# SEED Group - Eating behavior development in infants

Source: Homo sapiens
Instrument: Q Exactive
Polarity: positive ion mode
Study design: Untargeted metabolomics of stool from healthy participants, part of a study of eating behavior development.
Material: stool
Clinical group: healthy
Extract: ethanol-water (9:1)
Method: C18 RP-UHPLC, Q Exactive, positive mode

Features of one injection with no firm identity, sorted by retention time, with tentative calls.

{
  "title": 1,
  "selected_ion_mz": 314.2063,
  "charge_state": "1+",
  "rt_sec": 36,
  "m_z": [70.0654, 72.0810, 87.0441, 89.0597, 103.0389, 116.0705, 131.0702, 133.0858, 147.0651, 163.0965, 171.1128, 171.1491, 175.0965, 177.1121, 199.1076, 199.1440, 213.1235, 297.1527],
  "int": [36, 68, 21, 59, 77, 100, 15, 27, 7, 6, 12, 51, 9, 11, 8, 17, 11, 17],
  "ion": ["C4H8N+", "C4H10N+", "C4H7O2+", "", "C4H7O3+", "C5H10NO2+", "C6H11O3+", "", "C6H11O4+", "C7H15O4+", "C8H15N2O2+", "C9H19N2O+", "C8H15O4+", "", "C9H15N2O3+", "C10H19N2O2+", "C10H17N2O3+", ""]
}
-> Best ion formula, uncertain: C15H28N3O4+. This ion alone may not settle the call. (p = 0.54)

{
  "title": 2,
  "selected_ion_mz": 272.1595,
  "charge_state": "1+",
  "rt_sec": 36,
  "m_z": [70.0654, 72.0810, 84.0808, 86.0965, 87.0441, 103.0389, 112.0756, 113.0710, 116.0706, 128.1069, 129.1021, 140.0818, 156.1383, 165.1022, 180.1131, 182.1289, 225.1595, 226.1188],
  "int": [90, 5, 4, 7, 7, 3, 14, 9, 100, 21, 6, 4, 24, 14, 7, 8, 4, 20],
  "ion": ["C4H8N+", "C4H10N+", "C5H10N+", "C5H12N+", "C4H7O2+", "", "C6H10NO+", "C5H9N2O+", "C5H10NO2+", "C7H14NO+", "C6H13N2O+", "", "C9H18NO+", "C9H13N2O+", "C9H14N3O+ loss of C3H8O3", "C9H16N3O+ loss of C3H6O3", "", "C10H16N3O3+ loss of C2H6O"]
}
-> Likely formula C12H21N3O4 ([M+H]+, ion C12H22N3O4+). A better scan would help confirm this. (p = 0.76)

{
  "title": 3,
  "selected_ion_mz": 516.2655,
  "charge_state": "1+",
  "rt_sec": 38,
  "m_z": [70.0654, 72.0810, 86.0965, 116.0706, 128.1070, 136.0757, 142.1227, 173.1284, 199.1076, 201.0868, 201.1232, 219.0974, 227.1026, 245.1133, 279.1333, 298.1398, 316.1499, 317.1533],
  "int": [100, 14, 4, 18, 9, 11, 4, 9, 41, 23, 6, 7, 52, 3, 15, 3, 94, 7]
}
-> Fragments with one fitting formula: 173.1284 C8H17N2O2+, 136.0757 C8H10NO+, 128.1070 C7H14NO+, 116.0706 C5H10NO2+, 72.0810 C4H10N+, 70.0654 C4H8N+. Candidate ion formulas, none certain: C22H38N5O9+ (score 0.09, explains 100%).

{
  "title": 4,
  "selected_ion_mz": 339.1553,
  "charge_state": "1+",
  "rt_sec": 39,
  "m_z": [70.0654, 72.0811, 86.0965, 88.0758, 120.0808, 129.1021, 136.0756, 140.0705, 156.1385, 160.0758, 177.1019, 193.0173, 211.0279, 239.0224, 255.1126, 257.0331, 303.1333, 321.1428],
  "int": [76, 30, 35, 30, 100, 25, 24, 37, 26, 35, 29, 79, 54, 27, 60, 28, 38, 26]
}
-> Precursor loses 2 H2O to 303.1333, C6H10O5 to 177.1019, C8H13NO5 to 136.0756. Fragments with one fitting formula: 156.1385 C9H18NO+, 140.0705 C7H10NO2+, 136.0756 C8H10NO+, 129.1021 C6H13N2O+, 120.0808 C8H10N+, 88.0758 C4H10NO+, 86.0965 C5H12N+, 72.0811 C4H10N+, 70.0654 C4H8N+.

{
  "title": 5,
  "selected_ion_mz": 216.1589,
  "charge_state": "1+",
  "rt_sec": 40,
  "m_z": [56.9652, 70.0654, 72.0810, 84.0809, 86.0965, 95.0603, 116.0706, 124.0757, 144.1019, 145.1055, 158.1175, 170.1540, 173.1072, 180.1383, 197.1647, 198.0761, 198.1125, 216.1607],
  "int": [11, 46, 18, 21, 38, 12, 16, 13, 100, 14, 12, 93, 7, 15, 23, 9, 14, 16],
  "ion": ["", "C4H8N+", "C4H10N+", "C5H10N+", "C5H12N+", "", "C5H10NO2+", "", "C7H14NO2+ loss of C4H8O", "", "C8H16NO2+ loss of C3H6O", "C10H20NO+ loss of CH2O2", "", "C11H18NO+ loss of 2 H2O", "", "", "", "C11H22NO3+ (precursor)"]
}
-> Likely formula C11H21NO3 ([M+H]+, ion C11H22NO3+). Likely class: Carboxylic acids and derivatives. (p = 0.83)

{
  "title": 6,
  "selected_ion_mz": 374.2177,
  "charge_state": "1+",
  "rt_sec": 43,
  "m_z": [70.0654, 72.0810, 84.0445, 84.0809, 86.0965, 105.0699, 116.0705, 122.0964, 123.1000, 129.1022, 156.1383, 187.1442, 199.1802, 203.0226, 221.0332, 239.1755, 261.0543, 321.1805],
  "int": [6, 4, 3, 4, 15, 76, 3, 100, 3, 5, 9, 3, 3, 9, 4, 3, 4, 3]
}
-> Fragments with one fitting formula: 156.1383 C9H18NO+, 122.0964 C8H12N+, 105.0699 C8H9+, 86.0965 C5H12N+, 70.0654 C4H8N+.

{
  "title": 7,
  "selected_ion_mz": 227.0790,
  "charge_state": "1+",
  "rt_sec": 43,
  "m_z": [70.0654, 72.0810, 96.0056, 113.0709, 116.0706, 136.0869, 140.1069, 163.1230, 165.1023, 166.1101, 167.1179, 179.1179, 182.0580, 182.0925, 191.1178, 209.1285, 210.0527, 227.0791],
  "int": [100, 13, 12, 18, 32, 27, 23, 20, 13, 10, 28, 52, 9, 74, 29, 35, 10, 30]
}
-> Best ion formula, uncertain: C11H12N2NaO2+. A better scan would help confirm this.

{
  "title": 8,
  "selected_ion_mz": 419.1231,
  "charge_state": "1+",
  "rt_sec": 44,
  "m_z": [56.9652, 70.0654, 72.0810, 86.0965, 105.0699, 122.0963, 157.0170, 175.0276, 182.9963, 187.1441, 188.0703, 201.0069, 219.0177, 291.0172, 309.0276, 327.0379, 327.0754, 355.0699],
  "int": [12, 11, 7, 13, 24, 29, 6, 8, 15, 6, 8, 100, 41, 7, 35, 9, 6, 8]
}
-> Fragments with one fitting formula: 122.0963 C8H12N+, 105.0699 C8H9+, 86.0965 C5H12N+, 72.0810 C4H10N+, 70.0654 C4H8N+.

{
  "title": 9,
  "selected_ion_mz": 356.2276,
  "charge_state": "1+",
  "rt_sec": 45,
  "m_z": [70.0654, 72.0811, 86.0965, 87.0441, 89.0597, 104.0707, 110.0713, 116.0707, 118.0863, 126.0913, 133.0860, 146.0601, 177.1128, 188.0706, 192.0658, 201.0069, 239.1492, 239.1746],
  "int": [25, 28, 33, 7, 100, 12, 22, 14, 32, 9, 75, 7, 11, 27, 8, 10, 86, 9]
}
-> Candidate ion formulas, none certain: C15H34NO8+ (score 0.60, explains 83%). Under C15H34NO8+: fragment formulas: 239.1492 C10H23O6+, 177.1128 C8H17O4+, 89.0597 C4H9O2+, 87.0441 C4H7O2+.

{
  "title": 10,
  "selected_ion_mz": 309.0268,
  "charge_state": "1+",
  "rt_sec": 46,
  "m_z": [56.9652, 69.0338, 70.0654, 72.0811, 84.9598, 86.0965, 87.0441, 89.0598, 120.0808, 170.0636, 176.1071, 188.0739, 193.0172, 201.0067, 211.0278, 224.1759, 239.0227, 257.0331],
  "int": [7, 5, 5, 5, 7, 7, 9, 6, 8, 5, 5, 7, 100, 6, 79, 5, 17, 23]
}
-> Likely metal adduct ion. (p = 0.52)

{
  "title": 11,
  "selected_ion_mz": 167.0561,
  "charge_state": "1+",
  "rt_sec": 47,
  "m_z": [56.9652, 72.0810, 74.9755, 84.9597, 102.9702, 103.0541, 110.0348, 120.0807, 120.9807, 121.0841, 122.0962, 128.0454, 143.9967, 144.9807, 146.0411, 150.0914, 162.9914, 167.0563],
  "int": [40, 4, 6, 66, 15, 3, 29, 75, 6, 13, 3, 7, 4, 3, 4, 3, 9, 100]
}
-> Best ion formula, uncertain: C6H7N4O2+. Some main peaks are unassigned, so the spectrum may be mixed.

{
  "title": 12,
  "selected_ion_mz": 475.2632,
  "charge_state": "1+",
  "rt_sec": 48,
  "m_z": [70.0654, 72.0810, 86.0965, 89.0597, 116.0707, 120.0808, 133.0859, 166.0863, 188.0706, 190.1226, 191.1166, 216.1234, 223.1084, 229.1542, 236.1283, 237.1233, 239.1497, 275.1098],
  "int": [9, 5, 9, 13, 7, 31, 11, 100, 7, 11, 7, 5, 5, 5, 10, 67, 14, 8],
  "ion": ["C4H8N+", "C4H10N+", "C5H12N+", "C4H9O2+", "C5H10NO2+", "C8H10N+", "", "C9H12NO2+", "C11H10NO2+", "C12H16NO+", "", "C10H18NO4+", "C11H15N2O3+", "C11H21N2O3+", "C13H18NO3+", "C12H17N2O3+", "C10H23O6+", ""]
}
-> Best ion formula, uncertain: C22H39N2O9+. (p = 0.54)

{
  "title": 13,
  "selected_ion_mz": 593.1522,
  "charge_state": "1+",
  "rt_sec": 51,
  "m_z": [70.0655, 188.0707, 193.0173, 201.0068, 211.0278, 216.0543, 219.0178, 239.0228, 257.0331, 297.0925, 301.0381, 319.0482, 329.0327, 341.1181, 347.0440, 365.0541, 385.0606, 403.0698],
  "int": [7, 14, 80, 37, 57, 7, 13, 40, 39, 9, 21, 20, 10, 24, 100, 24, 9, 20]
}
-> Fragments with one fitting formula: 70.0655 C4H8N+.

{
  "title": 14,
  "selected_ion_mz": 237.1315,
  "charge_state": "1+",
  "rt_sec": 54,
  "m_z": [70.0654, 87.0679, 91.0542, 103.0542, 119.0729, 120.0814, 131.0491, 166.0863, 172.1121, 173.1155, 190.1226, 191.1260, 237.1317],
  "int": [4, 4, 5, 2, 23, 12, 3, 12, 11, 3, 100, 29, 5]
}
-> Likely formula C13H17NO3 ([M+H]+, ion C13H18NO3+). Likely class: Carboxylic acids and derivatives. What was isolated is the M+1 isotope of that ion. (p = 0.93)

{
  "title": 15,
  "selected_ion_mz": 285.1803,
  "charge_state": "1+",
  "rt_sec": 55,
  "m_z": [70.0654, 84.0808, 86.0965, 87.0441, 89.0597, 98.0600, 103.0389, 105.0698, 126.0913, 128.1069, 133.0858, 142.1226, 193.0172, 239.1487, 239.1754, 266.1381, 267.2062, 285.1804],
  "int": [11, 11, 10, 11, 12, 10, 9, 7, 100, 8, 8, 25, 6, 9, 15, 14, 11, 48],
  "ion": ["C4H8N+", "C5H10N+", "C5H12N+", "C4H7O2+", "", "C5H8NO+", "C4H7O3+", "C8H9+", "C7H12NO+", "C7H14NO+", "", "C8H16NO+", "", "", "C13H23N2O2+ loss of CH2O2", "", "", "C14H25N2O4+ (precursor)"]
}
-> Likely formula C14H24N2O4 ([M+H]+, ion C14H25N2O4+). Likely class: Carboxylic acids and derivatives. (p = 0.89)

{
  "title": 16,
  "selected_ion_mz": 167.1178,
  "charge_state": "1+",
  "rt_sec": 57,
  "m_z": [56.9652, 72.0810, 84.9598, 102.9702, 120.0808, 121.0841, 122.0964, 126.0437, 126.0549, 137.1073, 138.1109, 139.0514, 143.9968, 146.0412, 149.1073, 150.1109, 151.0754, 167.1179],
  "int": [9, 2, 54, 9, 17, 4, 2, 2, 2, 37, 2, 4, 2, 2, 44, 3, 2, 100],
  "ion": ["", "C4H10N+ loss of C5H5NO", "", "", "C8H10N+ loss of CH5NO", "", "C8H12N+ loss of CH3NO", "", "", "C8H13N2+ loss of CH2O", "", "", "", "", "C9H13N2+ loss of H2O", "", "", "C9H15N2O+ (precursor)"]
}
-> Ion formula C9H15N2O+; adduct and structure open. (p = 0.99)

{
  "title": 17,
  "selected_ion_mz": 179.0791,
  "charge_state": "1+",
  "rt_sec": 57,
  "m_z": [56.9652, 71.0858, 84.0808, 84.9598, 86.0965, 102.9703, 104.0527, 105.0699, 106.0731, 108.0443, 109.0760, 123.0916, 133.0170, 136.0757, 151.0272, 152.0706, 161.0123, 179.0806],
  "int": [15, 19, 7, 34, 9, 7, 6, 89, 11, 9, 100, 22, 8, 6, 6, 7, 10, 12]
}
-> Fragments with one fitting formula: 123.0916 C7H11N2+, 109.0760 C6H9N2+, 86.0965 C5H12N+, 84.0808 C5H10N+, 71.0858 C5H11+.

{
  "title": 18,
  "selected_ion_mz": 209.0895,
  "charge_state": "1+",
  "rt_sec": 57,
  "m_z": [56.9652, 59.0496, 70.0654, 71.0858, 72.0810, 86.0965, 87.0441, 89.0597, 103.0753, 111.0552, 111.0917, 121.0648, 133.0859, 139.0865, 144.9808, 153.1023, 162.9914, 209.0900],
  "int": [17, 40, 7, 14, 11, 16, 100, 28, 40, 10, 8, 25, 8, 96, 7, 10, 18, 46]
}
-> Fragments with one fitting formula: 153.1023 C8H13N2O+, 139.0865 C7H11N2O+, 111.0917 C6H11N2+, 111.0552 C5H7N2O+, 103.0753 C5H11O2+, 89.0597 C4H9O2+, 87.0441 C4H7O2+, 86.0965 C5H12N+, 72.0810 C4H10N+, 71.0858 C5H11+, 70.0654 C4H8N+, 59.0496 C3H7O+. Candidate ion formulas, none certain: C8H14N2NaO3+ (score 0.11, explains 87%).

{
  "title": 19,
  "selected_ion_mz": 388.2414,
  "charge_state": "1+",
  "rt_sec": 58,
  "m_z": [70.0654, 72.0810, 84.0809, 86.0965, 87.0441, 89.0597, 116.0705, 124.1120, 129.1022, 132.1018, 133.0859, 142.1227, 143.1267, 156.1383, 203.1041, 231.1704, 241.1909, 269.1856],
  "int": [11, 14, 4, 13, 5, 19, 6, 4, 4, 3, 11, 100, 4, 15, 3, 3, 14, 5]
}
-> Fragments with one fitting formula: 156.1383 C9H18NO+, 142.1227 C8H16NO+, 116.0705 C5H10NO2+, 89.0597 C4H9O2+, 86.0965 C5H12N+, 72.0810 C4H10N+, 70.0654 C4H8N+.

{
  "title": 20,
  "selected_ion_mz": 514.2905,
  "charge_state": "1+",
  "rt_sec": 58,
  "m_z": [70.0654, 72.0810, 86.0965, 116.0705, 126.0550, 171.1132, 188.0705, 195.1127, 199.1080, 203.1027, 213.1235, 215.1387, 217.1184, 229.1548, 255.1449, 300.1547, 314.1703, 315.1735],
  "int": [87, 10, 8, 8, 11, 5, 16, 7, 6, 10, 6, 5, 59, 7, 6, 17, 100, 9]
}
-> Fragments with one fitting formula: 171.1132 C8H15N2O2+, 126.0550 C6H8NO2+, 116.0705 C5H10NO2+, 86.0965 C5H12N+, 72.0810 C4H10N+, 70.0654 C4H8N+. Candidate ion formulas, none certain: C28H40N3O6+ (score 0.24, explains 93%).

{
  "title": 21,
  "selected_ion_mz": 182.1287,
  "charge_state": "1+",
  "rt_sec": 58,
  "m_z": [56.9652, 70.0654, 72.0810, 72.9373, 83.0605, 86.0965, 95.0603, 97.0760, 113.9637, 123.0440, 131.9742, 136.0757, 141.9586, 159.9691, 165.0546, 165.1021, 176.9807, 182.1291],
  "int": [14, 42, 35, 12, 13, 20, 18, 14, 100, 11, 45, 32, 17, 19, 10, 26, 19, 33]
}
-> Likely formula C9H15N3O ([M+H]+, ion C9H16N3O+).

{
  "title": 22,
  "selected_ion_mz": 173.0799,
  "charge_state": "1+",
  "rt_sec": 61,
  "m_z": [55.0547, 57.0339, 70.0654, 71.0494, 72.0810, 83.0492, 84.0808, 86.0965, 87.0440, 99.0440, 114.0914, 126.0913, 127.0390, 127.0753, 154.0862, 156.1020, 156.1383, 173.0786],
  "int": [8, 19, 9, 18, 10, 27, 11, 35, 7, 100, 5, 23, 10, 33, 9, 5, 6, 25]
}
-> Precursor loses CH2O2 to 127.0753. Fragments with one fitting formula: 127.0753 C7H11O2+, 127.0390 C6H7O3+, 99.0440 C5H7O2+, 87.0440 C4H7O2+, 83.0492 C5H7O+, 71.0494 C4H7O+, 70.0654 C4H8N+, 57.0339 C3H5O+, 55.0547 C4H7+.

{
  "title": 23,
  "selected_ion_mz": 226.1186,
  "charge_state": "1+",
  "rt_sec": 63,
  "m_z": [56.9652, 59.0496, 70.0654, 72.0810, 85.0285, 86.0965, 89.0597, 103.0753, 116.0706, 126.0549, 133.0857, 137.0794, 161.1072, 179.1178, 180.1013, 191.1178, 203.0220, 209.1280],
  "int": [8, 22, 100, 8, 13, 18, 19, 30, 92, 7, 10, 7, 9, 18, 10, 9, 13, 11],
  "ion": ["", "C3H7O+", "C4H8N+", "C4H10N+", "C4H5O2+", "C5H12N+", "C4H9O2+", "C5H11O2+", "C5H10NO2+", "C6H8NO2+", "", "", "", "", "", "", "", ""]
}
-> Best ion formula, uncertain: C10H16N3O3+. (p = 0.51)

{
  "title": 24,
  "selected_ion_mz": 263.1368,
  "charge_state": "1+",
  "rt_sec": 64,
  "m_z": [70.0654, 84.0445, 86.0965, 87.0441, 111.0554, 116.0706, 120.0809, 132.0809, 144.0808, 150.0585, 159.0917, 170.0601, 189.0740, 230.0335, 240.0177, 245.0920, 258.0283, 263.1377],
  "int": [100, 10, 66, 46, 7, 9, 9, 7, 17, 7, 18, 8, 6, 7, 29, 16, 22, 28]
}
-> Fragments with one fitting formula: 120.0809 C8H10N+, 116.0706 C5H10NO2+, 111.0554 C5H7N2O+, 87.0441 C4H7O2+, 86.0965 C5H12N+, 84.0445 C4H6NO+, 70.0654 C4H8N+.

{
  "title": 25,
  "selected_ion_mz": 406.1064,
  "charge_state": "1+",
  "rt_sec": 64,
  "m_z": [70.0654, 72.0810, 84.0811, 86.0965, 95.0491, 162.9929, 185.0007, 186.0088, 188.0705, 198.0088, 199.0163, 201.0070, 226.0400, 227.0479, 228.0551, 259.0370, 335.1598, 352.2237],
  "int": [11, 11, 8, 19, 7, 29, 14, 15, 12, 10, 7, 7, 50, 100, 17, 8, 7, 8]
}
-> Fragments with one fitting formula: 95.0491 C6H7O+, 86.0965 C5H12N+, 84.0811 C5H10N+, 72.0810 C4H10N+, 70.0654 C4H8N+.
